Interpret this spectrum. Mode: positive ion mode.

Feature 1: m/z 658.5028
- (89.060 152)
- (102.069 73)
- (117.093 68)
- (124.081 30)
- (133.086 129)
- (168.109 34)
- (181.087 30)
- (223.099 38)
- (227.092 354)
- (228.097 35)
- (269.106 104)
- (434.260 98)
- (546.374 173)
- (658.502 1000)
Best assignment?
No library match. Formula: undetermined. Low-mass fragments fit 133.086 C6H13O3+, 89.060 C4H9O2+. Commonly read as 133.086 (polyethylene glycol unit), 89.060 (polyethylene glycol unit), though other structures fit. Observed at 411 s.

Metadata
Organism or sample type: Zea mays
Instrument: Q-Exactive
Preparation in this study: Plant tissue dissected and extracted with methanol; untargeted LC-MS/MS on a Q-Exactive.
Treatment: untreated control
Extract: methanol
Material: corn plant tissue
Dataset: Corn-Bacillus Interaction V
Keywords: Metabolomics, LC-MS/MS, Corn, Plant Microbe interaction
